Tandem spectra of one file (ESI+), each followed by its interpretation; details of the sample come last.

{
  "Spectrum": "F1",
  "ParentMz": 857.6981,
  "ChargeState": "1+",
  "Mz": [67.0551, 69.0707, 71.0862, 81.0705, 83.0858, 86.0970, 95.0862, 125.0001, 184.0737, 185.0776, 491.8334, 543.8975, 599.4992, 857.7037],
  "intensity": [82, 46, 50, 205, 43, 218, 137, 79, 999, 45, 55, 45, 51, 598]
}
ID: Fragments with one fitting formula: 95.0862 C7H11+, 86.0970 C5H12N+, 81.0705 C6H9+, 67.0551 C5H7+. Eluted at 16.7 min.

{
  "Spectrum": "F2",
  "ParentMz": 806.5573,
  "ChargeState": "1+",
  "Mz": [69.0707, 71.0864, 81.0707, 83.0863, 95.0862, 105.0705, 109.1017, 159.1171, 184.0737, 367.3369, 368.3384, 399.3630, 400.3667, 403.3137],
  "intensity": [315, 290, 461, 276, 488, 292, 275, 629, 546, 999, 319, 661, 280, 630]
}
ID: Fragments with one fitting formula: 109.1017 C8H13+, 105.0705 C8H9+, 95.0862 C7H11+, 83.0863 C6H11+, 81.0707 C6H9+, 71.0864 C5H11+, 69.0707 C5H9+. Eluted at 16.7 min.

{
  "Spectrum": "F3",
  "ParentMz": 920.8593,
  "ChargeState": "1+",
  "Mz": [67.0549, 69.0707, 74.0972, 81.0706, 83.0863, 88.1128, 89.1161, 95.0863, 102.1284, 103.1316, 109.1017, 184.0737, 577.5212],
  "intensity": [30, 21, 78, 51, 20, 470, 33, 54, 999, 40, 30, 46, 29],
  "ion": ["", "", "", "C6H9+", "", "", "", "C7H11+", "", "", "", "", ""]
}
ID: Best ion formula, uncertain: C58H114NO6+. (p = 0.84). Eluted at 16.7 min.

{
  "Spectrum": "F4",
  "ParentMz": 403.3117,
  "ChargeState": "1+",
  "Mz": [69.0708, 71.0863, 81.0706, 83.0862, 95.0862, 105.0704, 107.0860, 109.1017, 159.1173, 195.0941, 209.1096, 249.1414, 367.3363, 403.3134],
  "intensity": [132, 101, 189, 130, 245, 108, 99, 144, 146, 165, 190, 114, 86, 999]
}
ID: Precursor loses HCl to 367.3363. Fragments with one fitting formula: 159.1173 C12H15+, 109.1017 C8H13+, 107.0860 C8H11+, 105.0704 C8H9+, 95.0862 C7H11+, 83.0862 C6H11+, 81.0706 C6H9+, 71.0863 C5H11+, 69.0708 C5H9+. Formula candidates: C28H39N2+, score 0.37. Eluted at 16.7 min.

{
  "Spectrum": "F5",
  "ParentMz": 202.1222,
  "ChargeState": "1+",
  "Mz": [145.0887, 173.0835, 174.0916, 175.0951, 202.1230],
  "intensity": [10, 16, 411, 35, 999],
  "ion": ["", "", "C11H12NO+ (loss of C2H4)", "", "C13H16NO+ (precursor)"]
}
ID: [M+H]+ of C13H15NO; best candidate, uncertain: 6-ethoxy-2,4-dimethylquinoline, CCOc1ccc2nc(C)cc(C)c2c1. (p = 0.66). Eluted at 16.7 min.
Candidates for C13H15NO [M+H]+, with the chance of each: 6-ethoxy-2,4-dimethylquinoline, CCOc1ccc2nc(C)cc(C)c2c1 66% | something else 34%

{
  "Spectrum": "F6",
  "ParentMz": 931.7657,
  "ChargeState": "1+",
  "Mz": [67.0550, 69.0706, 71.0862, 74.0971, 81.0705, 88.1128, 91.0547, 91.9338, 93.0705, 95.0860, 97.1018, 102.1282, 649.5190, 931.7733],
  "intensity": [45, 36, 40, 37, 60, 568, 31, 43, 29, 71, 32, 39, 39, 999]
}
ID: The ion is C59H104NaO6+. Another ion of the same compound would help confirm this. Eluted at 16.7 min.

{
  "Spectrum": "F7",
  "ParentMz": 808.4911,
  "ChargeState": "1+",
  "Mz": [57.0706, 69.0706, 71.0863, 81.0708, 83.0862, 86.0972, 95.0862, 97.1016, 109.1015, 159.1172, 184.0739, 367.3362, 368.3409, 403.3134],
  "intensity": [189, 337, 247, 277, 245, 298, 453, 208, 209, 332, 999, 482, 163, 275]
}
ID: Fragments with one fitting formula: 109.1015 C8H13+, 97.1016 C7H13+, 95.0862 C7H11+, 86.0972 C5H12N+, 83.0862 C6H11+, 81.0708 C6H9+, 71.0863 C5H11+, 69.0706 C5H9+, 57.0706 C4H9+. Eluted at 16.7 min.

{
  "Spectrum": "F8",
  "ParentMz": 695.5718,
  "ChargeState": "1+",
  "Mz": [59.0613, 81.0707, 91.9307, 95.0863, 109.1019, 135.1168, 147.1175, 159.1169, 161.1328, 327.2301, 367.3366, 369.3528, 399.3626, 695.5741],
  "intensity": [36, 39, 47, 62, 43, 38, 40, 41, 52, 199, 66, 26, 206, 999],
  "ion": ["", "C6H9+", "", "C7H11+", "C8H13+", "C10H15+", "C11H15+", "C12H15+", "C12H17+", "C20H32NaO2+", "", "", "", "C47H76NaO2+ (precursor)"]
}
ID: A weak lead: CE 20:4, C47H76O2, [M+Na]+. (p = 0.63). Eluted at 16.7 min.

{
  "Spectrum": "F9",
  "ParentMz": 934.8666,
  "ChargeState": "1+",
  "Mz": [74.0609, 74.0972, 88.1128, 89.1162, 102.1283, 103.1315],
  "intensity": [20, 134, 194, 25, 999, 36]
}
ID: Best ion formula, uncertain: C59H114NO6+. The selected precursor is its M+2 isotope peak. (p = 0.82). Eluted at 16.7 min.

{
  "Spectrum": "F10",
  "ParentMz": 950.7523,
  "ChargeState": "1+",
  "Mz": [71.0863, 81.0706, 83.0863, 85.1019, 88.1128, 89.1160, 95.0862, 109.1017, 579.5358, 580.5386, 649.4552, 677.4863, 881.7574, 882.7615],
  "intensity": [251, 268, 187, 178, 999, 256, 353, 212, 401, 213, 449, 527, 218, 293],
  "ion": ["C5H11+", "C6H9+", "C6H11+", "C6H13+", "C5H14N+", "", "C7H11+", "C8H13+", "C37H71O4+", "", "", "", "C57H101O6+ (loss of CH4KN)", "C56H100NO6+ (loss of C2H5K)"]
}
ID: Best ion formula, uncertain: C58H105KNO6+. Another ion of the same compound would help confirm this. (p = 0.59). Eluted at 16.7 min.

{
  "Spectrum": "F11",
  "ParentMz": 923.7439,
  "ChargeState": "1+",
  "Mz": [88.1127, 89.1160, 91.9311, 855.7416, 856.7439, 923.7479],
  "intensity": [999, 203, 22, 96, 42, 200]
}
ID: The ion is C57H104KO6+. Another ion of the same compound would help confirm this. Some main peaks are unassigned, so the spectrum may be mixed. Eluted at 16.8 min.

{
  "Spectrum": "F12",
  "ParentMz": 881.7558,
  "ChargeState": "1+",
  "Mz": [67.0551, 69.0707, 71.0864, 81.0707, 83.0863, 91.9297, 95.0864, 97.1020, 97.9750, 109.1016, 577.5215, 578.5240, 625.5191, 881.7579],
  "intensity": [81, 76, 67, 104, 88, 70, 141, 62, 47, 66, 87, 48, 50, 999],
  "ion": ["C5H7+", "C5H9+", "C5H11+", "C6H9+", "C6H11+", "", "C7H11+", "C7H13+", "", "C8H13+", "", "", "C39H70NaO4+", "C55H102NaO6+ (precursor)"]
}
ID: Likely formula C55H102O6 ([M+Na]+, ion C55H102NaO6+). Class: Glycerolipids. (p = 0.88). Eluted at 16.8 min.

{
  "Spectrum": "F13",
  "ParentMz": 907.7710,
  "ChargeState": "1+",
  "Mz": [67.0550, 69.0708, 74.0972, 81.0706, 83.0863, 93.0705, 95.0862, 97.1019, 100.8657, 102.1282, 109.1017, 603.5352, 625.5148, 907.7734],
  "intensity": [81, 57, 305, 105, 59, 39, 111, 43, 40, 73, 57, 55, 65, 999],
  "ion": ["C5H7+", "C5H9+", "", "C6H9+", "C6H11+", "C7H9+", "C7H11+", "C7H13+", "", "", "C8H13+", "", "C39H70NaO4+", "C57H104NaO6+ (precursor)"]
}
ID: The ion is C57H104NaO6+. Class: Glycerolipids. (p = 0.98). Eluted at 16.8 min.

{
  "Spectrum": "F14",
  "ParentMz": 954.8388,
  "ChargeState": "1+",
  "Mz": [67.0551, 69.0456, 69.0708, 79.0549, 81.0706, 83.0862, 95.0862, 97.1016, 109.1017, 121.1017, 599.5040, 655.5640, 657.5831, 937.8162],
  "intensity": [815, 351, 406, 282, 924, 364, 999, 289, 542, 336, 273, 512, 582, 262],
  "ion": ["C5H7+", "", "C5H9+", "C6H7+", "C6H9+", "C6H11+", "C7H11+", "C7H13+", "C8H13+", "C9H13+", "C39H67O4+", "C43H75O4+", "C43H77O4+", ""]
}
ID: Best ion formula, uncertain: C61H112NO6+. Eluted at 16.8 min.

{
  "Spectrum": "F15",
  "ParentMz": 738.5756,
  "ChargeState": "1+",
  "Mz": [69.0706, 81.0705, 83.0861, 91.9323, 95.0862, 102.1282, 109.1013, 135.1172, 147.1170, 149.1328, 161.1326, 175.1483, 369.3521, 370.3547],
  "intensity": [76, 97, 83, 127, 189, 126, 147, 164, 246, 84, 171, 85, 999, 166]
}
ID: Fragments with one fitting formula: 135.1172 C10H15+, 102.1282 C6H16N+, 95.0862 C7H11+, 83.0861 C6H11+, 81.0705 C6H9+, 69.0706 C5H9+. Eluted at 16.9 min.

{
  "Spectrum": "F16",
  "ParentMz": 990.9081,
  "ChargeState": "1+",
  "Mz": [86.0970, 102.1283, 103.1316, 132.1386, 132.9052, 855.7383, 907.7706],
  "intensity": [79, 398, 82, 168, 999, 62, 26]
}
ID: Fragments with one fitting formula: 132.1386 C7H18NO+, 102.1283 C6H16N+, 86.0970 C5H12N+. Eluted at 16.9 min.

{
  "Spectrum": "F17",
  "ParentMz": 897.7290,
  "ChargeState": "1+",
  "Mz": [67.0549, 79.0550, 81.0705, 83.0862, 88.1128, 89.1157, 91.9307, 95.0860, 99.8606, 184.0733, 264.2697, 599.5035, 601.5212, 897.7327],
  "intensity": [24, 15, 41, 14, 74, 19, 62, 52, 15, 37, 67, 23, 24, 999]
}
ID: Fragments with one fitting formula: 95.0860 C7H11+, 88.1128 C5H14N+, 83.0862 C6H11+, 81.0705 C6H9+, 79.0550 C6H7+, 67.0549 C5H7+. Eluted at 16.9 min.

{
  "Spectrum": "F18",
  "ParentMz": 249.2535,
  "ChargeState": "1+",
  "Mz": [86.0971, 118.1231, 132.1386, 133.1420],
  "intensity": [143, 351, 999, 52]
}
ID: Fragments with one fitting formula: 132.1386 C7H18NO+, 118.1231 C6H16NO+. Eluted at 16.9 min.

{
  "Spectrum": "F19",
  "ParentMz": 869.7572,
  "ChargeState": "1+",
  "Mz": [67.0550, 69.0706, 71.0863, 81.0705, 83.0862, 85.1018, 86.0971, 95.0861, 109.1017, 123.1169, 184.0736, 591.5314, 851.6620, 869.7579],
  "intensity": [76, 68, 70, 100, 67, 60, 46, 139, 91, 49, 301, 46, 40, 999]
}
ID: Fragments with one fitting formula: 109.1017 C8H13+, 95.0861 C7H11+, 86.0971 C5H12N+, 85.1018 C6H13+, 83.0862 C6H11+, 81.0705 C6H9+, 71.0863 C5H11+, 69.0706 C5H9+, 67.0550 C5H7+. Eluted at 16.9 min.

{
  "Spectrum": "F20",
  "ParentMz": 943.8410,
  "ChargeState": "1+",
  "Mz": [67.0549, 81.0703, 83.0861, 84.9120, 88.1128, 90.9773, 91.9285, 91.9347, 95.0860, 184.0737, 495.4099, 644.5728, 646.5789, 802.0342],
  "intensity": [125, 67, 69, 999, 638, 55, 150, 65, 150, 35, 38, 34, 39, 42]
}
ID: Best ion formula, uncertain: C59H111N2O6+. Another ion of the same compound would help confirm this. Some main peaks are unassigned, so the spectrum may be mixed. Eluted at 16.9 min.

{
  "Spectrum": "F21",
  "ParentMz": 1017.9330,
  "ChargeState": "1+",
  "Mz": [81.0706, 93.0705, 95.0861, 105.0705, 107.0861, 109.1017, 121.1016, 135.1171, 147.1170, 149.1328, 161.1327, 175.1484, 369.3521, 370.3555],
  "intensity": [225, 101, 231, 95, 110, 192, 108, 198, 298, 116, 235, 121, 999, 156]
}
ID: Fragments with one fitting formula: 135.1171 C10H15+, 121.1016 C9H13+, 109.1017 C8H13+, 107.0861 C8H11+, 105.0705 C8H9+, 95.0861 C7H11+, 93.0705 C7H9+, 81.0706 C6H9+. Eluted at 16.9 min.

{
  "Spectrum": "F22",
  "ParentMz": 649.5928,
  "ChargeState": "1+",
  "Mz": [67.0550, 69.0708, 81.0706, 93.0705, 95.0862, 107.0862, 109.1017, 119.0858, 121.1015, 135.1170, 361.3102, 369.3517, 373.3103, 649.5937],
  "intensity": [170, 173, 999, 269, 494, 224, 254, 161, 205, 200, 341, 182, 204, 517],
  "ion": ["C5H7+", "C5H9+", "C6H9+", "C7H9+", "C7H11+", "C8H11+", "C8H13+", "C9H11+", "C9H13+", "C10H15+", "C24H41O2+", "C27H45+", "C25H41O2+", "C45H77O2+ (precursor)"]
}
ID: A weak lead: CE 18:2, C45H76O2, [M+H]+. (p = 0.54). Eluted at 16.9 min.

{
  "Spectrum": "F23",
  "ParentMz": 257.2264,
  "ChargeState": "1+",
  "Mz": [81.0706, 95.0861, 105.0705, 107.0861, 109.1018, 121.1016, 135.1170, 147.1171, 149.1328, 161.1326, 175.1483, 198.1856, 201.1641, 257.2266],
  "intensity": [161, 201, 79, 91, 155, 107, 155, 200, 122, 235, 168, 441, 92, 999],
  "ion": ["C6H9+", "C7H11+", "C8H9+", "C8H11+", "C8H13+", "C9H13+", "C10H15+", "C11H15+", "C11H17+", "C12H17+ (loss of C7H12)", "C13H19+ (loss of C6H10)", "", "C15H21+ (loss of C4H8)", "C19H29+ (precursor)"]
}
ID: The ion is C19H29+. (p = 0.97). Eluted at 17.0 min.
Candidates, with the chance of each: CC12C=CCC1C1CC=C3CCCCC3(C)C1CC2 as [M+H]+ 21% | Androstenol, CC12C=CCC1C1CCC3CC(O)CCC3(C)C1CC2 as [M+H-H2O]+ 7% | Androstane-3,17-diol, CC12CCC3C(CCC4CC(O)CCC43C)C1CCC2O as [M+H-2H2O]+ 6% | CC12CCCC=C1CCC1C2CCC2(C)C(O)CCC12 as [M+H-H2O]+ 4% | something else 62%

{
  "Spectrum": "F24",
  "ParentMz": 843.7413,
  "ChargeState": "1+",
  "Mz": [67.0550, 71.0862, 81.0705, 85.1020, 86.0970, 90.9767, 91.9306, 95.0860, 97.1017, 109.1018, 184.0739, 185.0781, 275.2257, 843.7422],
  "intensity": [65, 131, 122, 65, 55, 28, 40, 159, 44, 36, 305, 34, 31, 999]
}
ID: Fragments with one fitting formula: 109.1018 C8H13+, 97.1017 C7H13+, 95.0860 C7H11+, 86.0970 C5H12N+, 85.1020 C6H13+, 81.0705 C6H9+, 71.0862 C5H11+, 67.0550 C5H7+. Eluted at 17.0 min.

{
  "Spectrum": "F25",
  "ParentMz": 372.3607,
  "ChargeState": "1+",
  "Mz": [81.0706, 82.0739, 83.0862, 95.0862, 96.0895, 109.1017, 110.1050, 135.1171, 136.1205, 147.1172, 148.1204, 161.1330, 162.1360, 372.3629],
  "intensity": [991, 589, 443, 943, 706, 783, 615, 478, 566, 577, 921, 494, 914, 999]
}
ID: Fragments with one fitting formula: 161.1330 C12H17+, 147.1172 C11H15+, 135.1171 C10H15+, 109.1017 C8H13+, 95.0862 C7H11+, 83.0862 C6H11+, 81.0706 C6H9+. Eluted at 17.0 min.

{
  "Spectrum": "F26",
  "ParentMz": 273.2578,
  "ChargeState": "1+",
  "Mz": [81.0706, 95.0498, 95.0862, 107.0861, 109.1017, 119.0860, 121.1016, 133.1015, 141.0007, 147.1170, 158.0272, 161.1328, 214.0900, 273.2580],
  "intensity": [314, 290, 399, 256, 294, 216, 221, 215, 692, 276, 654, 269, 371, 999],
  "ion": ["C6H9+", "", "C7H11+", "C8H11+", "C8H13+", "C9H11+", "C9H13+", "C10H13+", "", "C11H15+", "", "C12H17+", "", "C20H33+ (precursor)"]
}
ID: Best ion formula, uncertain: C20H33+. (p = 0.74). Eluted at 17.0 min.

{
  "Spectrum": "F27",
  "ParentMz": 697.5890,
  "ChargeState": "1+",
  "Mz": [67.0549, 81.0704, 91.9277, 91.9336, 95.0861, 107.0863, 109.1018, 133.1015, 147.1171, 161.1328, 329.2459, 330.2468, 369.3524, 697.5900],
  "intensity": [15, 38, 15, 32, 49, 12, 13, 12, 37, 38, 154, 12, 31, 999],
  "ion": ["C5H7+", "C6H9+", "", "", "C7H11+", "C8H11+", "C8H13+", "C10H13+", "C11H15+", "C12H17+", "C20H34NaO2+", "", "", "C47H78NaO2+ (precursor)"]
}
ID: A weak lead: CE 20:3, C47H78O2, [M+Na]+. (p = 0.53). Eluted at 17.0 min.

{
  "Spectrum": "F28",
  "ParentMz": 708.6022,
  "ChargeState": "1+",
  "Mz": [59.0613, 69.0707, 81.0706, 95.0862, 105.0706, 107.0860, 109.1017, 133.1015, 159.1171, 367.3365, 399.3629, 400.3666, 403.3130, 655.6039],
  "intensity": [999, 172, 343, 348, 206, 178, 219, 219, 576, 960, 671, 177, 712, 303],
  "ion": ["", "C5H9+", "C6H9+", "C7H11+", "C8H9+", "C8H11+", "C8H13+", "C10H13+", "C12H15+", "C27H43+", "", "", "", ""]
}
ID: Best ion formula, uncertain: C44H83ClNO3+. (p = 0.86). Eluted at 17.0 min.

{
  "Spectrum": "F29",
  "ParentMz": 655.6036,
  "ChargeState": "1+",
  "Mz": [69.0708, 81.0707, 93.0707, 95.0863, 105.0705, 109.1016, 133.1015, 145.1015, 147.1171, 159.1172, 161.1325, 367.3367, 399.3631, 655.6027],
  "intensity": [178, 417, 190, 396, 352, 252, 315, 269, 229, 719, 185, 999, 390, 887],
  "ion": ["C5H9+", "C6H9+", "C7H9+", "C7H11+", "C8H9+", "C8H13+", "C10H13+", "C11H13+", "C11H15+", "C12H15+", "C12H17+", "C27H43+", "C28H47O+", "C44H79O3+ (precursor)"]
}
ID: Likely formula C44H78O3 ([M+H]+, ion C44H79O3+). (p = 0.88). Eluted at 17.0 min.

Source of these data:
Species: Homo sapiens
Mass spectrometer: Q-Exactive
Preparation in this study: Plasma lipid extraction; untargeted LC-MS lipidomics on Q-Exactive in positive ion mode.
Clinical group: early-stage lung cancer
Method: positive mode LC-MS, Q-Exactive
Material: plasma
Data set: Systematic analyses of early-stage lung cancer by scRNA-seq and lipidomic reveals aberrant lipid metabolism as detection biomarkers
